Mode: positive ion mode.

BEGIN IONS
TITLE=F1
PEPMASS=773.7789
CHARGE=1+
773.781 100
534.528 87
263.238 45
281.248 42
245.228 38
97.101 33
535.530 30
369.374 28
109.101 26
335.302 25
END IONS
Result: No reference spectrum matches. No confident formula. Low-mass fragments fit 109.101 C8H13+, 97.101 C7H13+. It comes off at 964 s.

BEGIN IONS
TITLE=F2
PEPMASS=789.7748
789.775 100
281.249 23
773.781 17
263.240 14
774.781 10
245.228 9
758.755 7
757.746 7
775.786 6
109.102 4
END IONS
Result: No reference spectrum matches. No confident formula. Mass differences fit CH4O to 757.746. Low-mass fragments fit 109.102 C8H13+. It comes off at 964 s.

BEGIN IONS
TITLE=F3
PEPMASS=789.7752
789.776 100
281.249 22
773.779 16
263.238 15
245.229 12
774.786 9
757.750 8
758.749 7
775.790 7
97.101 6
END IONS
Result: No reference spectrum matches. No confident formula. Mass differences fit CH4O to 757.750. Low-mass fragments fit 97.101 C7H13+. It comes off at 966 s.

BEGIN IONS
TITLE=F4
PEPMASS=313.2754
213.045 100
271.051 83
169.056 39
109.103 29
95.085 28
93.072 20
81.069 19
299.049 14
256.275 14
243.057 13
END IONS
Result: Tentative composition C19H37O3+. Some main peaks are unassigned, so the spectrum may be mixed. It comes off at 966 s.

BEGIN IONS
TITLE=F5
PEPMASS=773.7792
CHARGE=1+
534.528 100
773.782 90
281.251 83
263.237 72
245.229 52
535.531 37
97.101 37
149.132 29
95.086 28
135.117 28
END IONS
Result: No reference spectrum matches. No confident formula. Low-mass fragments fit 149.132 C11H17+, 135.117 C10H15+, 97.101 C7H13+, 95.086 C7H11+. It comes off at 963 s.

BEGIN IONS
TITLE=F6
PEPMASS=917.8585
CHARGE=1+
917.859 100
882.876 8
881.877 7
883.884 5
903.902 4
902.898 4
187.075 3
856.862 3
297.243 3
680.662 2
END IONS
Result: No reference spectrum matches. No confident formula. Mass differences fit HCl to 881.877. It comes off at 966 s.

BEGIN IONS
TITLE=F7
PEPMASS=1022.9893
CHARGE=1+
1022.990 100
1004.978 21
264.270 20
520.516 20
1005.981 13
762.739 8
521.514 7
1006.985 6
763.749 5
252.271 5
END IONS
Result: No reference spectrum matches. No confident formula. Mass differences fit H2O to 1004.978. It comes off at 964 s.

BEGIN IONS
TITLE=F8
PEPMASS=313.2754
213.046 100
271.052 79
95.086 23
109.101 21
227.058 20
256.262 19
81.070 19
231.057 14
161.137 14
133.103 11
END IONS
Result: Tentative composition C19H37O3+. Some main peaks are unassigned, so the spectrum may be mixed. It comes off at 964 s.

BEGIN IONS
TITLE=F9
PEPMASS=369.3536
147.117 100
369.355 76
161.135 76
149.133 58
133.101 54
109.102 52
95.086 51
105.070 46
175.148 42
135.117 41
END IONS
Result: Tentatively 5beta-cholestane-3alpha,7alpha-diol, CC(C)CCCC(C)C1CCC2C3C(O)CC4CC(O)CCC4(C)C3CCC12C or a related isomer (C27H48O2, [M+H-2H2O]+). Likely class: Steroids and steroid derivatives. It comes off at 966 s.
Possible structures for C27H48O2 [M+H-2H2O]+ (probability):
  5-beta-cholestan-3-beta,6-beta-diol, CC(C)CCCC(C)C1CCC2C3CC(O)C4CC(O)CCC4(C)C3CCC12C, p=0.13
  CC(C)CCCC(C)C1CCC2C3CCC4CC(O)CC(O)C4(C)C3CCC12C, p=0.06
  5beta-cholestane-3alpha,7alpha-diol, CC(C)CCCC(C)C1CCC2C3C(O)CC4CC(O)CCC4(C)C3CCC12C, p=0.05
  5alpha-Hydroxycholesterol, CC(C)CCCC(C)C1CCC2C3CCC4(O)CC(O)CCC4(C)C3CCC12C, p=0.05
  none of these, p=0.71
Fragment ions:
  369.355: precursor
  175.148: C13H19+
  149.133: C11H17+
  147.117: C11H15+
  135.117: C10H15+
  133.101: C10H13+
  109.102: C8H13+
  105.070: C8H9+
  95.086: C7H11+

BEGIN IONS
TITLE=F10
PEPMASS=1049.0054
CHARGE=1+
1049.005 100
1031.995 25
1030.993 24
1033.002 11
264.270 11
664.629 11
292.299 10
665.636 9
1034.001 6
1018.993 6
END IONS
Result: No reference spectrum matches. No confident formula. Mass differences fit H2O to 1030.993, CH2O to 1018.993. It comes off at 964 s.

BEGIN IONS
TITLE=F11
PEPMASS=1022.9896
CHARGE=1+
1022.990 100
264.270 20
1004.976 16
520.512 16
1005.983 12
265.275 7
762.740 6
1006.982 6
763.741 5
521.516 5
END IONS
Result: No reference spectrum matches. No confident formula. Mass differences fit H2O to 1004.976. It comes off at 962 s.

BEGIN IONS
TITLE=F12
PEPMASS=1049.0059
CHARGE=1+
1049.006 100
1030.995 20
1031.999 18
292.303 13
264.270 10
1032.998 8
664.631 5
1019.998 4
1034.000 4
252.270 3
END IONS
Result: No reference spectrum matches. No confident formula. Mass differences fit H2O to 1030.995. It comes off at 963 s.

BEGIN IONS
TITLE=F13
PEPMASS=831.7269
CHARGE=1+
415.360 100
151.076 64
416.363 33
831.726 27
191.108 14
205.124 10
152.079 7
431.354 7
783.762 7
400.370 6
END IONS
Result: Tentative composition C56H95O4+. It comes off at 964 s.
Fragment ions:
  831.726: precursor
  431.354: C28H47O3+
  415.360: C28H47O2+
  205.124: C13H17O2+
  191.108: C12H15O2+
  151.076: C9H11O2+

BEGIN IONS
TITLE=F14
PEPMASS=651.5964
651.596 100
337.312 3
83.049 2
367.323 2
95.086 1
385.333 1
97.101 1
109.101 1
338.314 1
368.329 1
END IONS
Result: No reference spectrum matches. Formula candidates: C41H79O5+ (92% of fragment height). If right, neutral C41H78O5, [M+H]+. Assuming C41H79O5+: peaks explained: 385.333 C23H45O4+, 367.323 C23H43O3+, 337.312 C22H41O2+, 109.101 C8H13+, 97.101 C7H13+, 95.086 C7H11+, 83.049 C5H7O+. It comes off at 966 s.

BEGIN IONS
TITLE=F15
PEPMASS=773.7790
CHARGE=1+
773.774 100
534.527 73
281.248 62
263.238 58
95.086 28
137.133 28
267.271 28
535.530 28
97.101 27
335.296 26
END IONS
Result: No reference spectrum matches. No confident formula. Low-mass fragments fit 137.133 C10H17+, 97.101 C7H13+, 95.086 C7H11+. It comes off at 966 s.
